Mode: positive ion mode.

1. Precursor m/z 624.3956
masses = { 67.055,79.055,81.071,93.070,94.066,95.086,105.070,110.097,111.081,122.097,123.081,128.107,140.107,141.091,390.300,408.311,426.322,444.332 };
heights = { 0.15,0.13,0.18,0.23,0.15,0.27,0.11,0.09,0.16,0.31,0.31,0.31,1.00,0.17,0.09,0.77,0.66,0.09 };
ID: Tentative composition C30H58NO12+. Energy setting: 27.5.
Assigned peaks: 444.332 C24H46NO6+; 426.322 C24H44NO5+; 141.091 C8H13O2+; 140.107 C8H14NO+; 128.107 C7H14NO+; 123.081 C8H11O+; 122.097 C8H12N+; 111.081 C7H11O+; 110.097 C7H12N+; 105.070 C8H9+; 95.086 C7H11+; 94.066 C6H8N+; 93.070 C7H9+; 81.071 C6H9+; 79.055 C6H7+; 67.055 C5H7+

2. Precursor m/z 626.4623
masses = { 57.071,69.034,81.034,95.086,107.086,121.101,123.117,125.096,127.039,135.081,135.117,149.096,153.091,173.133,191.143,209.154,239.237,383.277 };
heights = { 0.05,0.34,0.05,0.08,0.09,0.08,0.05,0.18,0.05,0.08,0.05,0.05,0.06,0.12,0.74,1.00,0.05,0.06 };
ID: Tentative composition C35H64NO8+. Energy setting: 27.5.
Assigned peaks: 239.237 C16H31O+; 209.154 C13H21O2+; 191.143 C13H19O+; 173.133 C13H17+; 153.091 C9H13O2+; 149.096 C10H13O+; 135.117 C10H15+; 135.081 C9H11O+; 127.039 C6H7O3+; 125.096 C8H13O+; 123.117 C9H15+; 121.101 C9H13+; 107.086 C8H11+; 95.086 C7H11+; 81.034 C5H5O+; 69.034 C4H5O+; 57.071 C4H9+

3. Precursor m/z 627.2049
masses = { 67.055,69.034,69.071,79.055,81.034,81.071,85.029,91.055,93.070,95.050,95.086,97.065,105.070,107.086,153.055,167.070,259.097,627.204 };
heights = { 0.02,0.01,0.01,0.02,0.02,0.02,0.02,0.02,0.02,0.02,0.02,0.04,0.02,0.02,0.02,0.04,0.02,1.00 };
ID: Low-mass fragments fit 153.055 C8H9O3+, 107.086 C8H11+, 105.070 C8H9+, 97.065 C6H9O+, 95.086 C7H11+, 95.050 C6H7O+, 93.070 C7H9+, 91.055 C7H7+, 85.029 C4H5O2+, 81.034 C5H5O+, 79.055 C6H7+, 69.071 C5H9+, 69.034 C4H5O+. Energy setting: 27.5.

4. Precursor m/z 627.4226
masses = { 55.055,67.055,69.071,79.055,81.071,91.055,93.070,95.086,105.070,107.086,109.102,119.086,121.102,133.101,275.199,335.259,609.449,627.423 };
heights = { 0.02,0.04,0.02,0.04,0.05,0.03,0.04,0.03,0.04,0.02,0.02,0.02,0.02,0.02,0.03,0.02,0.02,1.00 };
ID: Ion C36H60NaO7+, likely [M+Na]+ of C36H60O7; structure open. Energy setting: 27.5.
Assigned peaks: 627.423 precursor; 335.259 C21H35O3+; 275.199 C16H28NaO2+; 133.101 C10H13+; 121.102 C9H13+; 119.086 C9H11+; 109.102 C8H13+; 107.086 C8H11+; 105.070 C8H9+; 95.086 C7H11+; 93.070 C7H9+; 91.055 C7H7+; 81.071 C6H9+; 79.055 C6H7+; 69.071 C5H9+; 67.055 C5H7+; 55.055 C4H7+

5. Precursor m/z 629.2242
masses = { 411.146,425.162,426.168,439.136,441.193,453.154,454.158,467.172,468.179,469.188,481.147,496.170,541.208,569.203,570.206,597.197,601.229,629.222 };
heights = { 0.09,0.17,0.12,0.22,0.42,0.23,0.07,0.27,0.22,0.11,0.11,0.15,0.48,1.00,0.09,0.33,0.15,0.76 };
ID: Tentative composition C33H33N4O9+. Energy setting: 27.5.
Assigned peaks: 629.222 precursor; 601.229 C32H33N4O8+; 569.203 C31H29N4O7+; 541.208 C30H29N4O6+; 453.154 C23H23N3O7+•; 426.168 C22H24N3O6+; 425.162 C25H21N4O3+

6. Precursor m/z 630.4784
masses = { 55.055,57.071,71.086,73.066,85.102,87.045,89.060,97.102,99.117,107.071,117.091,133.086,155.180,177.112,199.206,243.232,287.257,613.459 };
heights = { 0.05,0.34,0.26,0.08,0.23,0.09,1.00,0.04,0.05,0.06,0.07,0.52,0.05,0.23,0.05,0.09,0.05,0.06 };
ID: [M+NH4]+ of C31H64O11; a weak lead is CCCCCCCCCCCOCCOCCOCCOCCOCCOCCOCCOCCOCCOCCO or something close to it. Class: Organooxygen compounds. Energy setting: 27.5.
Possible structures for C31H64O11 [M+NH4]+ (probability): 0.59 CCCCCCCCCCCOCCOCCOCCOCCOCCOCCOCCOCCOCCOCCO; 0.41 other
Assigned peaks: 243.232 C15H31O2+; 199.206 C13H27O+; 177.112 C8H17O4+; 155.180 C11H23+; 133.086 C6H13O3+; 117.091 C6H13O2+; 107.071 C4H11O3+; 99.117 C7H15+; 89.060 C4H9O2+; 87.045 C4H7O2+; 85.102 C6H13+; 73.066 C4H9O+; 71.086 C5H11+; 57.071 C4H9+; 55.055 C4H7+

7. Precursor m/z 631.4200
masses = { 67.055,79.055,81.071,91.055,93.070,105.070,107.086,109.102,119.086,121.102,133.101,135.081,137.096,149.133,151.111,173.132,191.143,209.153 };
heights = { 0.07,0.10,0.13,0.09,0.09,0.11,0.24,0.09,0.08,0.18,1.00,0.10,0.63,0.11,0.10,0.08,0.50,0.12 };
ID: Low-mass fragments fit 173.132 C13H17+, 149.133 C11H17+, 137.096 C9H13O+, 135.081 C9H11O+, 133.101 C10H13+, 121.102 C9H13+, 119.086 C9H11+, 109.102 C8H13+, 107.086 C8H11+, 105.070 C8H9+, 93.070 C7H9+, 91.055 C7H7+, 81.071 C6H9+. Energy setting: 27.5.

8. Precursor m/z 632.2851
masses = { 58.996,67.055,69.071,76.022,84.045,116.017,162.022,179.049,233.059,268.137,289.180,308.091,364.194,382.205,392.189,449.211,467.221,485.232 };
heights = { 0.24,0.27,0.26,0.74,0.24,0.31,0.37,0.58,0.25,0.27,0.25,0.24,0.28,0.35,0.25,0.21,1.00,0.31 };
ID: Not annotated. Energy setting: 27.5.

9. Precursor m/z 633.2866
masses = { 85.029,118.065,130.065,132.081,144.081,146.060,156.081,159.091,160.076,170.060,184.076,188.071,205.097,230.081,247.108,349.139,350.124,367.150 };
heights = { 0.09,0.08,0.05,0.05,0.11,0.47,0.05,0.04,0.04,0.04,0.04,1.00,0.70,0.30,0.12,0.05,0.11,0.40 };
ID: Low-mass fragments fit 146.060 C9H8NO+, 144.081 C10H10N+, 132.081 C9H10N+, 118.065 C8H8N+, 85.029 C4H5O2+. Formula candidates: C28H45N2O14+, score 0.43. Energy setting: 27.5.

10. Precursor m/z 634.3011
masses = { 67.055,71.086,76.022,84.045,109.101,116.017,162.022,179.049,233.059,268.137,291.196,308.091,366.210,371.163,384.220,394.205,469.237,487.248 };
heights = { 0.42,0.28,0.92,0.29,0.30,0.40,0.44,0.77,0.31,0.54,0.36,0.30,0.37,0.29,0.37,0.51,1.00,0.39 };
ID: Ion C28H48N3O11S+, likely [M+H]+ of C28H47N3O11S; structure open. Class: Carboxylic acids and derivatives. Energy setting: 27.5.
Assigned peaks: 487.248 C23H39N2O7S+; 469.237 C23H37N2O6S+; 394.205 C21H32NO4S+; 384.220 C20H34NO4S+; 366.210 C20H32NO3S+; 308.091 C15H16O7+•; 291.196 C18H27O3+; 268.137 C14H22NO2S+; 179.049 C5H11N2O3S+; 162.022 C5H8NO3S+; 116.017 C4H6NOS+; 109.101 C8H13+; 84.045 C4H6NO+; 76.022 C2H6NS+; 71.086 C5H11+; 67.055 C5H7+

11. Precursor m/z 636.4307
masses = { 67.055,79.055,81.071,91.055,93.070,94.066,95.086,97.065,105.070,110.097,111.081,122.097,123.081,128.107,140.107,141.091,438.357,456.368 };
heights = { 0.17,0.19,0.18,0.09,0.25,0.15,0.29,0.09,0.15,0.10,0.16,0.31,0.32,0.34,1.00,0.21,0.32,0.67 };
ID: Losses from the precursor: C6H12O6 to 456.368. Low-mass fragments fit 141.091 C8H13O2+, 140.107 C8H14NO+, 128.107 C7H14NO+, 123.081 C8H11O+, 122.097 C8H12N+, 111.081 C7H11O+, 110.097 C7H12N+, 105.070 C8H9+, 97.065 C6H9O+, 95.086 C7H11+, 94.066 C6H8N+, 93.070 C7H9+, 91.055 C7H7+, 81.071 C6H9+, 79.055 C6H7+. Formula candidates: C32H62NO11+, score 0.34. Energy setting: 27.5.

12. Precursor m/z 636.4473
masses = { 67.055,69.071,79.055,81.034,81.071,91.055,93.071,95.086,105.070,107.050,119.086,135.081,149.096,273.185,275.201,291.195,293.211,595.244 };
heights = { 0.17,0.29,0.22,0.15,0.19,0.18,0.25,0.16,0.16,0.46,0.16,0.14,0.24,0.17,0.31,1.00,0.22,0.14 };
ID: Ion C36H62NO8+, likely [M+NH4]+ of C36H58O8; structure open. Energy setting: 27.5.
Assigned peaks: 293.211 C18H29O3+; 291.195 C18H27O3+; 275.201 C18H27O2+; 273.185 C18H25O2+; 149.096 C10H13O+; 135.081 C9H11O+; 119.086 C9H11+; 107.050 C7H7O+; 105.070 C8H9+; 95.086 C7H11+; 93.071 C7H9+; 91.055 C7H7+; 81.071 C6H9+; 81.034 C5H5O+; 79.055 C6H7+; 69.071 C5H9+; 67.055 C5H7+

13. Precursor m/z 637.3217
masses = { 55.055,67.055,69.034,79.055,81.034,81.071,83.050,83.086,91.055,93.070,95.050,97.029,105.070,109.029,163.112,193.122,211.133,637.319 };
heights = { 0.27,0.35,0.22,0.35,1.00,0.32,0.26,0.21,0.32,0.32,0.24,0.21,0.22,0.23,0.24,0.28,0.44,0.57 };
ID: Formula candidates: C33H49O12+, score 0.65. If right, neutral C33H48O12, [M+H]+. Under C33H49O12+: main product ions: 211.133 C12H19O3+, 193.122 C12H17O2+, 163.112 C11H15O+, 109.029 C6H5O2+, 105.070 C8H9+, 97.029 C5H5O2+, 95.050 C6H7O+, 93.070 C7H9+, 91.055 C7H7+, 83.086 C6H11+, 83.050 C5H7O+, 81.071 C6H9+, 81.034 C5H5O+, 79.055 C6H7+, 69.034 C4H5O+, 67.055 C5H7+, 55.055 C4H7+. Energy setting: 27.5.

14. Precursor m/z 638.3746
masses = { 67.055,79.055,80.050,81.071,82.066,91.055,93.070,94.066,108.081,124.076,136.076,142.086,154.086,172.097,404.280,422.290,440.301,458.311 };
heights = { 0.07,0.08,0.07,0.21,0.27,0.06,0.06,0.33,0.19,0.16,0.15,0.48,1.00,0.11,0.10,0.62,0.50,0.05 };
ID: Low-mass fragments fit 172.097 C8H14NO3+, 154.086 C8H12NO2+, 142.086 C7H12NO2+, 136.076 C8H10NO+, 124.076 C7H10NO+, 108.081 C7H10N+, 94.066 C6H8N+, 93.070 C7H9+, 91.055 C7H7+, 82.066 C5H8N+, 81.071 C6H9+, 79.055 C6H7+. Energy setting: 27.5.

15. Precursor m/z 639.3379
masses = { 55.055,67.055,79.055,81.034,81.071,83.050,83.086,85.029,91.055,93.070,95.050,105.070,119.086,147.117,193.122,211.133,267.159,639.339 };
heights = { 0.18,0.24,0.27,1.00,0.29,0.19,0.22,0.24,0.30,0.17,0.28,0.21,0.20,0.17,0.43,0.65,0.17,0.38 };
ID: Tentative composition C33H51O12+. Energy setting: 27.5.
Assigned peaks: 639.339 precursor; 267.159 C15H23O4+; 211.133 C12H19O3+; 193.122 C12H17O2+; 147.117 C11H15+; 119.086 C9H11+; 105.070 C8H9+; 95.050 C6H7O+; 93.070 C7H9+; 91.055 C7H7+; 85.029 C4H5O2+; 83.086 C6H11+; 83.050 C5H7O+; 81.071 C6H9+; 81.034 C5H5O+; 79.055 C6H7+; 67.055 C5H7+; 55.055 C4H7+

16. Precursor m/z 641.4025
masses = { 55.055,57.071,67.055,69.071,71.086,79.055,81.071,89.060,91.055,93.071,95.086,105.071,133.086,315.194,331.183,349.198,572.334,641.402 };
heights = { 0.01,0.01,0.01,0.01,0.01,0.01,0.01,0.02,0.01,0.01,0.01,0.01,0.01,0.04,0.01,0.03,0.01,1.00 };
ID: Tentative composition C36H58NaO8+. Energy setting: 27.5.
Assigned peaks: 641.402 precursor; 572.334 C31H49NaO8+•; 315.194 C18H28NaO3+; 105.071 C8H9+; 95.086 C7H11+; 93.071 C7H9+; 91.055 C7H7+; 81.071 C6H9+; 79.055 C6H7+; 71.086 C5H11+; 69.071 C5H9+; 67.055 C5H7+; 57.071 C4H9+; 55.055 C4H7+

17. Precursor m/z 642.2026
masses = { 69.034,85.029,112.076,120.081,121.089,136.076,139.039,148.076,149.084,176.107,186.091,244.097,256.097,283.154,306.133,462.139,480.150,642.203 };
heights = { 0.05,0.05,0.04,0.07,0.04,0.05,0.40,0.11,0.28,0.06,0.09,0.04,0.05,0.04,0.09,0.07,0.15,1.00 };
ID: Tentative composition C28H36NO16+. Energy setting: 27.5.
Assigned peaks: 642.203 precursor; 480.150 C22H26NO11+; 462.139 C22H24NO10+; 283.154 C15H23O5+; 256.097 C15H14NO3+; 244.097 C14H14NO3+; 186.091 C12H12NO+; 176.107 C11H14NO+; 149.084 C9H11NO+•; 148.076 C9H10NO+; 139.039 C7H7O3+; 136.076 C8H10NO+; 121.089 C8H11N+•; 120.081 C8H10N+; 112.076 C6H10NO+; 85.029 C4H5O2+; 69.034 C4H5O+

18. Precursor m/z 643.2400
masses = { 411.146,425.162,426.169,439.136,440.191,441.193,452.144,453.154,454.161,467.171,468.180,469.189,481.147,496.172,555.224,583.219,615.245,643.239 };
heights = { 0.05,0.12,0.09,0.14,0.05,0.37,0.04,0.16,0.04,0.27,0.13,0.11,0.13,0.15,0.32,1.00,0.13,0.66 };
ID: Ion C34H35N4O9+, likely [M+H]+ of C34H34N4O9; structure open. Energy setting: 27.5.
Assigned peaks: 643.239 precursor; 615.245 C33H35N4O8+; 583.219 C32H31N4O7+; 555.224 C31H31N4O6+; 496.172 C25H26N3O8+; 469.189 C27H25N4O4+; 454.161 C23H24N3O7+; 453.154 C23H23N3O7+•; 425.162 C25H21N4O3+

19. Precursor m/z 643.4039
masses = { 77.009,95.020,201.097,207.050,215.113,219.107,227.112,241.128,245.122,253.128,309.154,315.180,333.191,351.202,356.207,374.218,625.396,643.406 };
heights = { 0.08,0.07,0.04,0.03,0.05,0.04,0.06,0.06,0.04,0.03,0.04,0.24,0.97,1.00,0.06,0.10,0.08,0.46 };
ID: Formula candidates: C33H56N4NaO7+, score 0.13. Energy setting: 27.5.

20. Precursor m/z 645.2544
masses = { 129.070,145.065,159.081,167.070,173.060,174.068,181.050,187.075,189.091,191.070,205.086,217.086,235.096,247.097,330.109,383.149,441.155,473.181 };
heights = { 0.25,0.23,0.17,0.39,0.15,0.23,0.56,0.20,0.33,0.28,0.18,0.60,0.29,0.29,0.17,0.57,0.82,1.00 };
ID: Low-mass fragments fit 159.081 C11H11O+, 129.070 C10H9+. Formula candidates: C27H42N4O12P+, score 0.08. Energy setting: 27.5.

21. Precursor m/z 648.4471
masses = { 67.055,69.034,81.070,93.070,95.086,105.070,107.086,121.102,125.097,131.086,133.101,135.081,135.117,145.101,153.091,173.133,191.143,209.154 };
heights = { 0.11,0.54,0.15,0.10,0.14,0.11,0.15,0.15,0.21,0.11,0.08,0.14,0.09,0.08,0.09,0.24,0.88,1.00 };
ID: Tentative composition C37H62NO8+. Energy setting: 27.5.
Assigned peaks: 209.154 C13H21O2+; 191.143 C13H19O+; 173.133 C13H17+; 153.091 C9H13O2+; 145.101 C11H13+; 135.117 C10H15+; 135.081 C9H11O+; 133.101 C10H13+; 131.086 C10H11+; 125.097 C8H13O+; 121.102 C9H13+; 107.086 C8H11+; 105.070 C8H9+; 95.086 C7H11+; 93.070 C7H9+; 81.070 C6H9+; 69.034 C4H5O+; 67.055 C5H7+

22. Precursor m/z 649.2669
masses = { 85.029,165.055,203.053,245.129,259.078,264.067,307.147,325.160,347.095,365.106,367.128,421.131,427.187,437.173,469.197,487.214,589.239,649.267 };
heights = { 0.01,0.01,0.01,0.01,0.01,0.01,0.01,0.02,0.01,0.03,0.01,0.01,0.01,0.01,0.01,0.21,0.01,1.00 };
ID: Ion C27H46NaO16+, likely [M+Na]+ of C27H46O16; structure open. Energy setting: 27.5.

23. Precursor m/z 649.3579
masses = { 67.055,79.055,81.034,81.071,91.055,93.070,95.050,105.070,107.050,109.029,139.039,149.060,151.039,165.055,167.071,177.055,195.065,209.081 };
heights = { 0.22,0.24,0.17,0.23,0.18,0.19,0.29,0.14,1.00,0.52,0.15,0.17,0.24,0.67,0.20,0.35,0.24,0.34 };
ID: Tentative composition C35H53O11+. Energy setting: 27.5.
Assigned peaks: 209.081 C11H13O4+; 195.065 C10H11O4+; 177.055 C10H9O3+; 167.071 C9H11O3+; 165.055 C9H9O3+; 151.039 C8H7O3+; 149.060 C9H9O2+; 139.039 C7H7O3+; 109.029 C6H5O2+; 107.050 C7H7O+; 105.070 C8H9+; 95.050 C6H7O+; 93.070 C7H9+; 91.055 C7H7+; 81.071 C6H9+; 81.034 C5H5O+; 79.055 C6H7+; 67.055 C5H7+

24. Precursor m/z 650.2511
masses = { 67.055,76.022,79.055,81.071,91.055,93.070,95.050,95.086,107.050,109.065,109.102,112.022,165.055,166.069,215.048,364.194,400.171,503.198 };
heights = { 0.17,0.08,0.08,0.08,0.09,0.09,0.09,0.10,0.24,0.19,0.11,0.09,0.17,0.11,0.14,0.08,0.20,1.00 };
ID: Low-mass fragments fit 109.102 C8H13+, 109.065 C7H9O+, 107.050 C7H7O+, 95.086 C7H11+, 95.050 C6H7O+, 93.070 C7H9+, 91.055 C7H7+, 81.071 C6H9+. Energy setting: 27.5.

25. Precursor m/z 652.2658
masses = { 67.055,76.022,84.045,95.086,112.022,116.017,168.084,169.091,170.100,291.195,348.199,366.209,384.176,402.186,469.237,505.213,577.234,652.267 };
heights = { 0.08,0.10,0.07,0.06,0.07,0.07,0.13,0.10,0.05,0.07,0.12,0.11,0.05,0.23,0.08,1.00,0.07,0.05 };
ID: Low-mass fragments fit 95.086 C7H11+, 84.045 C4H6NO+. Energy setting: 27.5.

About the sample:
Organism listed for the study: Hydrangea macrophylla
Acquired on: Q Exactive
Data set: Reference metabolome of Hydrangea macrophylla, several tissues, redundant spectra removed
